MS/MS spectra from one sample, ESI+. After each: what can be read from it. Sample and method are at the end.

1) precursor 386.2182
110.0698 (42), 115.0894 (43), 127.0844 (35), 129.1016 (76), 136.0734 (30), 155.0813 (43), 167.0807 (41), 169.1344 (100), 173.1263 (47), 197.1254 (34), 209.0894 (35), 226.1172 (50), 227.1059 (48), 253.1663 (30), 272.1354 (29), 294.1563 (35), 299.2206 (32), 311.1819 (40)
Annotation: Tentative composition C23H29N3NaO+. This scan alone may not settle the call. Much of the strong signal is not assigned to this ion. RT = 179 s

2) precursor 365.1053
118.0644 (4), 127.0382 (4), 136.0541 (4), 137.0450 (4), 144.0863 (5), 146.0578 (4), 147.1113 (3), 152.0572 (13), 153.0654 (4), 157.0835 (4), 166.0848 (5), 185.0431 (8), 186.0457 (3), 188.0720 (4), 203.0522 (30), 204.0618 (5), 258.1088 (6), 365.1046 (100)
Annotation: Tentative composition C12H22NaO11+. This scan alone may not settle the call. RT = 48 s

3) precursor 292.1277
93.0686 (6, C7H9+), 103.0536 (17, C8H7+), 120.0795 (100, C8H10N+), 129.1011 (6), 130.0517 (6), 131.0676 (5), 132.0809 (8, C9H10N+), 136.0751 (8, C8H10NO+), 146.0584 (11, C9H8NO+), 147.0612 (6), 158.0893 (5), 159.0912 (5, C10H11N2+), 166.0841 (15), 186.0913 (19, C12H12NO+), 188.0695 (36, C11H10NO2+), 189.0714 (8), 205.0941 (6), 232.1002 (10)
Annotation: Tentative composition C14H18N3O4+. This scan alone may not settle the call. Confidence 0.71. RT = 90 s.
Structure candidates, most likely first: NC(CO)C(=O)NC(Cc1c[nH]c2ccccc12)C(=O)O as [M+H]+, p=15%; 2-(ethenoxycarbonylamino)-3-(1H-indol-3-yl)propanoic acid, C=COC(=O)NC(Cc1c[nH]c2ccccc12)C(=O)O as [M+NH4]+, p=4%; not listed, p=81%

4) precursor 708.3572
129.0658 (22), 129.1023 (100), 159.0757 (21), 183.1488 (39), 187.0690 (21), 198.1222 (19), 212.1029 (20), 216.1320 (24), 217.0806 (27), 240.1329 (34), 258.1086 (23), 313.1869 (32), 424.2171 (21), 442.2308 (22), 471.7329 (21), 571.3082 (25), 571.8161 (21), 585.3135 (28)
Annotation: Small ions: 159.0757 C6H11N2O3+. No confident formula. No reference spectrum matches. RT = 175 s

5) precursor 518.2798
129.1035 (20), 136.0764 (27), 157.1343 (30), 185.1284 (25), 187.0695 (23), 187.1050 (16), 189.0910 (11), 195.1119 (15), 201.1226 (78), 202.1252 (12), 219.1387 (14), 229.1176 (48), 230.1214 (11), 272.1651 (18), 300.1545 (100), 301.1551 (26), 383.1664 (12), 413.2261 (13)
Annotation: No confident formula. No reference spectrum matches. RT = 164 s

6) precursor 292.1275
103.0537 (26, C8H7+), 118.0635 (8), 120.0796 (100, C8H10N+), 131.0491 (9, C9H7O+), 132.0780 (14), 136.0771 (10), 144.0797 (9, C10H10N+), 146.0580 (27), 157.0889 (7), 166.0854 (20, C9H12NO2+), 170.0560 (7, C6H8N3O3+), 173.1275 (7), 185.1000 (13), 186.0917 (26), 188.0682 (32), 205.1002 (10), 232.0973 (17), 278.1053 (8)
Annotation: Tentative composition C14H18N3O4+. This scan alone may not settle the call. Confidence 0.73. RT = 89 s.
Structure candidates, most likely first: NC(CO)C(=O)NC(Cc1c[nH]c2ccccc12)C(=O)O as [M+H]+, p=15%; 2-(ethenoxycarbonylamino)-3-(1H-indol-3-yl)propanoic acid, C=COC(=O)NC(Cc1c[nH]c2ccccc12)C(=O)O as [M+NH4]+, p=4%; not listed, p=81%

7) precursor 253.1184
91.9177 (2), 97.0352 (2), 103.0541 (10, C8H7+), 110.0730 (5), 120.0807 (100, C8H10N+), 121.0836 (12), 131.0500 (3), 146.0637 (3), 149.0621 (7), 162.0916 (5), 163.9686 (4), 166.0865 (20), 167.0891 (5), 181.9763 (4), 195.1072 (3), 207.1130 (4), 235.1059 (4), 242.2080 (2)
Annotation: Tentatively Ser-phe, NC(CO)C(=O)NC(Cc1ccccc1)C(=O)O or a related isomer (C12H16N2O4, [M+H]+). Likely class: Carboxylic acids and derivatives. Confidence 0.65. RT = 51 s.
Structure candidates for C12H16N2O4 [M+H]+, most likely first: Ser-phe, NC(CO)C(=O)NC(Cc1ccccc1)C(=O)O, p=65%; not listed, p=35%

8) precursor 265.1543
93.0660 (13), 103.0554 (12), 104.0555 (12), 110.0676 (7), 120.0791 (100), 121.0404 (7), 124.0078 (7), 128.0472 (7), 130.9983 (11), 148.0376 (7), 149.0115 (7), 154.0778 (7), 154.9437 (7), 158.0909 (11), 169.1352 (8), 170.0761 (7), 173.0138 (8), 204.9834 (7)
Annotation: Tentative composition C14H21N2O3+. RT = 96 s

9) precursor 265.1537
94.0748 (7), 103.0528 (11, C8H7+), 120.0794 (100, C8H10N+), 121.0812 (22), 131.0008 (12), 136.9284 (8), 143.0495 (8), 166.0853 (16, C9H12NO2+ (C5H9NO lost)), 169.9489 (8), 170.1384 (8), 175.8922 (8), 180.9484 (8), 182.0826 (8), 182.9107 (7), 193.0109 (8), 198.1011 (14), 241.9289 (8), 249.0603 (8)
Annotation: C14H21N2O3+; most likely C14H20N2O3 as [M+H]+. No structure assigned. Likely class: Carboxylic acids and derivatives. Confidence 0.80. RT = 127 s.
Structure candidates for C14H20N2O3 [M+H]+, most likely first: 2-(butylcarbamoylamino)-3-phenylpropanoic acid, CCCCNC(=O)NC(Cc1ccccc1)C(=O)O, p=14%; Phenamide, CC(C)(N)CC(=O)NC(Cc1ccccc1)C(=O)O, p=4%; not listed, p=82%

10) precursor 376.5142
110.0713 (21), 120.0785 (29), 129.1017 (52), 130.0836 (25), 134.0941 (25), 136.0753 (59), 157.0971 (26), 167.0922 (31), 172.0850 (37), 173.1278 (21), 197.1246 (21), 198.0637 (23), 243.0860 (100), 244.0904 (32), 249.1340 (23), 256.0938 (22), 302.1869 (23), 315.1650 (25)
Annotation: Small ions: 136.0753 C8H10NO+. No confident formula. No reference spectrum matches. RT = 166 s

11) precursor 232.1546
110.9730 (13), 129.0773 (27), 132.1029 (24), 142.1239 (14), 144.1014 (100, C7H14NO2+ (C4H8O2 lost)), 145.0323 (11), 156.0334 (12), 156.0715 (10), 156.1155 (10), 158.9953 (13), 159.9986 (10), 161.0123 (10), 162.1095 (10), 173.0806 (64, C8H13O4+ (C3H9N lost)), 174.0846 (16), 200.0451 (10), 219.0190 (10), 232.1532 (76, C11H22NO4+ (precursor))
Annotation: Tentative composition C11H22NO4+. Confidence 0.84. RT = 42 s

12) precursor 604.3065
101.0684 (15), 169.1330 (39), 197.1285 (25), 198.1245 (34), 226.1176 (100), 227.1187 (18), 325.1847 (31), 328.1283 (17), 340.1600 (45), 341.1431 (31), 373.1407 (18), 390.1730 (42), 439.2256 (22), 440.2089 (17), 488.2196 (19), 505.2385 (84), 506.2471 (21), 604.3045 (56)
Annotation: Small ions: 169.1330 C9H17N2O+. No confident formula. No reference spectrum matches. RT = 176 s

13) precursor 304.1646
115.9152 (8), 117.0573 (12, C8H7N+•), 120.0782 (13), 130.0640 (31, C9H8N+), 132.0814 (38), 133.0842 (14), 136.0725 (12), 142.0626 (22), 144.0787 (37), 145.0860 (12, C7H13O3+), 146.0597 (38, C9H8NO+), 158.0859 (10), 159.0908 (100, C10H11N2+), 160.0910 (24), 170.0573 (20), 188.0693 (49, C11H10NO2+), 205.0950 (16, C11H13N2O2+ (C5H9NO lost)), 245.1236 (9)
Annotation: [M+H]+ of C16H21N3O3; probably Val-trp, CC(C)C(N)C(=O)NC(Cc1c[nH]c2ccccc12)C(=O)O or a near isomer. Likely class: Carboxylic acids and derivatives. Confidence 0.76. RT = 169 s.
Structure candidates, most likely first: Val-trp, CC(C)C(N)C(=O)NC(Cc1c[nH]c2ccccc12)C(=O)O as [M+H]+, p=37%; 2-(2-aminopentanoylamino)-3-(1H-indol-3-yl)propanoic acid, CCCC(N)C(=O)NC(Cc1c[nH]c2ccccc12)C(=O)O as [M+H]+, p=8%; tryptophylvaline, CC(C)C(NC(=O)C(N)Cc1c[nH]c2ccccc12)C(=O)O as [M+H]+, p=5%; 3-(1H-indol-3-yl)-2-(pent-4-enoylamino)propanoic acid, C=CCCC(=O)NC(Cc1c[nH]c2ccccc12)C(=O)O as [M+NH4]+, p=4%; not listed, p=46%

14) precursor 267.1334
103.0522 (9), 107.0510 (5), 110.0752 (5), 120.0798 (100, C8H10N+), 121.0819 (9), 128.0464 (7), 129.1032 (8), 130.9994 (12), 136.9293 (14), 137.0459 (17, C7H7NO2+•), 142.1197 (10), 143.0709 (8), 149.0623 (8), 166.0842 (13), 175.1254 (6), 176.1079 (6), 186.0879 (7), 221.1251 (7)
Annotation: C13H19N2O4+; most likely C13H18N2O4 as [M+H]+. No structure assigned. Likely class: Carboxylic acids and derivatives. Confidence 0.80. RT = 60 s

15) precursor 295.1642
103.0519 (14), 120.0795 (100, C8H10N+), 121.0837 (22), 129.1022 (7), 131.0499 (10), 136.0691 (11), 137.0752 (6), 147.1079 (7), 150.0587 (7), 156.0734 (6), 165.0519 (13), 166.0849 (36, C9H12NO2+), 167.0847 (12, C13H11+), 186.0911 (16, C12H12NO+), 209.0976 (8), 277.1176 (15), 287.1796 (10), 288.1868 (6)
Annotation: C15H23N2O4+; most likely C15H22N2O4 as [M+H]+. No structure assigned. Likely class: Carboxylic acids and derivatives. Confidence 0.80. RT = 64 s

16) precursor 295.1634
70.9511 (8), 91.0507 (10, C2H7N2O2+), 92.0780 (8), 109.0606 (11, C2H9N2O3+), 110.0709 (13), 119.0472 (36), 120.0483 (15), 120.0813 (12), 129.1020 (11), 136.0749 (100, C8H10NO+), 137.0799 (9), 138.0840 (11), 158.0134 (13), 170.0138 (8), 193.0717 (8), 218.9155 (8), 234.8828 (8), 275.2599 (8)
Annotation: C15H23N2O4+; most likely C15H22N2O4 as [M+H]+. No structure assigned. Likely class: Carboxylic acids and derivatives. Confidence 0.76. RT = 124 s

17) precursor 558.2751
180.1141 (11, C11H16O2+•), 185.1291 (16), 199.1064 (29, C9H15N2O3+), 227.0998 (64), 241.0796 (14), 259.0892 (48), 260.0922 (17), 277.1054 (14, C15H17O5+), 297.1154 (12, C11H21O9+), 356.1518 (20), 357.1396 (11, C14H21N4O7+), 360.9016 (14), 374.1544 (100, C15H24N3O8+), 375.1558 (30), 376.1539 (20), 393.1424 (13), 432.9807 (12), 448.4219 (11)
Annotation: Tentative composition C24H40N5O10+. Confidence 0.52. RT = 134 s

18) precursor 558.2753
130.0502 (15, C5H8NO3+), 136.0625 (11, C7H8N2O+•), 157.1327 (11, C8H17N2O+), 199.1061 (47, C9H15N2O3+), 200.1075 (15), 226.1206 (8, C15H16NO+), 227.1016 (57, C10H15N2O4+), 241.0849 (17, C15H13O3+), 245.1133 (8, C10H17N2O5+), 259.0895 (32), 260.0932 (8), 277.1010 (14), 356.1429 (8, C15H22N3O7+), 357.1454 (7), 374.1556 (100), 375.1532 (26), 501.2049 (8), 508.7272 (8)
Annotation: Tentative composition C24H40N5O10+. Confidence 0.55. RT = 140 s.
Structure candidates for C24H39N5O10 [M+H]+, most likely first: CCC(C)C(NC(=O)C(C)N)C(=O)N1CCCC1C(=O)NC(CCC(=O)O)C(=O)NC(CCC(=O)O)C(=O)O (in silico), p=12%; not listed, p=88%

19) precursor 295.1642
46.0066 (4), 56.0224 (4), 67.0807 (4), 91.0539 (11, C7H7+), 92.0618 (4), 108.0810 (4), 109.0656 (5), 119.0481 (34, C8H7O+), 120.0818 (5), 121.0622 (5), 125.9791 (5), 136.0754 (100, C8H10NO+), 137.0783 (5), 170.0734 (4), 220.9668 (4), 230.8798 (4), 252.0530 (4), 268.1315 (4)
Annotation: C15H23N2O4+; most likely C15H22N2O4 as [M+H]+. No structure assigned. This scan alone may not settle the call. Confidence 0.88. RT = 130 s

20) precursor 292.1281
103.0540 (22, C8H7+), 107.0491 (6, C7H7O+), 120.0795 (100, C8H10N+), 130.0600 (5, C4H8N3O2+), 131.0475 (10), 136.0709 (5, C3H10N3O3+), 142.0610 (5, C5H8N3O2+), 144.0777 (6), 146.0576 (22), 156.0800 (5, C11H10N+), 159.0910 (17, C10H11N2+), 166.0858 (10, C9H12NO2+), 186.0910 (37, C12H12NO+), 188.0697 (36, C11H10NO2+), 189.0712 (6), 205.0969 (6, C11H13N2O2+ (C3H5NO2 lost)), 232.0963 (17, C13H14NO3+ (CH4N2O lost)), 278.1024 (7)
Annotation: C14H18N3O4+; most likely C14H17N3O4 as [M+H]+. No structure assigned. This scan alone may not settle the call. Confidence 0.70. RT = 95 s.
Structure candidates, most likely first: NC(CO)C(=O)NC(Cc1c[nH]c2ccccc12)C(=O)O as [M+H]+, p=15%; 2-(ethenoxycarbonylamino)-3-(1H-indol-3-yl)propanoic acid, C=COC(=O)NC(Cc1c[nH]c2ccccc12)C(=O)O as [M+NH4]+, p=4%; not listed, p=81%

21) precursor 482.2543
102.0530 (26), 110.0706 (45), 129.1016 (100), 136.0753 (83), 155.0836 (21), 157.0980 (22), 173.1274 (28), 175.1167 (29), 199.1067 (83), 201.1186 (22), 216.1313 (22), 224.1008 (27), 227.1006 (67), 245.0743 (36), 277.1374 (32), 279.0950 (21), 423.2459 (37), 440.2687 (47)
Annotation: Small ions: 136.0753 C8H10NO+, 110.0706 C5H8N3+. No confident formula. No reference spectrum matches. RT = 182 s

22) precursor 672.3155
158.0904 (18), 186.0883 (30), 187.0943 (10), 199.1076 (14, C9H15N2O3+), 227.1008 (25, C10H15N2O4+), 241.0752 (11, C17H9N2+), 259.0988 (17), 277.0989 (19), 295.1613 (10), 299.1701 (22), 300.1822 (10, C18H24N2O2+•), 374.1543 (100), 375.1588 (10), 376.1611 (10), 428.2174 (12), 487.2375 (11, C21H35N4O9+), 537.2172 (11, C24H33N4O10+), 624.0425 (11)
Annotation: C28H46N7O12+; most likely C28H45N7O12 as [M+H]+. No structure assigned. Likely class: Polypeptides. This scan alone may not settle the call. Confidence 0.89. RT = 158 s

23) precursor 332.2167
111.0921 (14, C6H11N2+), 120.0792 (13, C8H10N+), 128.1054 (65, C7H14NO+), 132.1017 (47, C6H14NO2+), 133.1039 (11), 138.0875 (25, C3H12N3O3+), 140.0024 (13), 143.1127 (14), 155.1137 (16), 169.1348 (23), 171.1081 (11), 173.1257 (81), 183.1095 (19), 187.1426 (40, C9H19N2O2+), 201.1187 (24), 215.1388 (46, C10H19N2O3+), 223.1466 (14), 233.1488 (100, C10H21N2O4+ (C5H9NO lost))
Annotation: Tentative composition C15H30N3O5+. Confidence 0.80. RT = 180 s.
Structure candidates for C15H29N3O5 [M+H]+, most likely first: Thr-Val-Leu, CC(C)CC(NC(=O)C(NC(=O)C(N)C(C)O)C(C)C)C(=O)O, p=10%; Thr-Val-Ile, CCC(C)C(NC(=O)C(NC(=O)C(N)C(C)O)C(C)C)C(=O)O, p=8%; Val-Thr-Leu, CC(C)CC(NC(=O)C(NC(=O)C(N)C(C)C)C(C)O)C(=O)O, p=6%; Ser-Ile-Ile, CCC(C)C(NC(=O)C(NC(=O)C(N)CO)C(C)CC)C(=O)O, p=6%; Val-Thr-Ile, CCC(C)C(NC(=O)C(NC(=O)C(N)C(C)C)C(C)O)C(=O)O, p=5%; not listed, p=65%

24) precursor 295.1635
52.9188 (4), 91.0508 (11), 109.0604 (4), 119.0488 (29, C8H7O+), 135.0697 (4), 135.9042 (4), 136.0744 (100, C8H10NO+), 137.0781 (10), 148.0151 (4), 158.9244 (6), 161.0954 (5, C11H13O+), 171.0080 (4), 206.0478 (4), 209.1332 (4), 211.1122 (4), 226.0457 (4), 236.1266 (7, C13H18NO3+ (C2H5NO lost)), 243.0538 (4)
Annotation: Tentative composition C15H23N2O4+. Confidence 0.56. RT = 129 s

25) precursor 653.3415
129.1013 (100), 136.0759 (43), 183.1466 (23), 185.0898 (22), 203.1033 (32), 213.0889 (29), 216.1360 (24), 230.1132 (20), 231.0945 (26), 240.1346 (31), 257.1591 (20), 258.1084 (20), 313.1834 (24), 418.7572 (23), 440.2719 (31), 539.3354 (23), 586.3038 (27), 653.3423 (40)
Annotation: Small ions: 136.0759 C8H10NO+. No confident formula. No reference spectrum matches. RT = 174 s

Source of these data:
Organism or sample type: Mus musculus
Mass spectrometer: maXis
Preparation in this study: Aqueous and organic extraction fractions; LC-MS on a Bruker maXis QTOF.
Run details: extract: aqueous
Data set: Mouse dataset
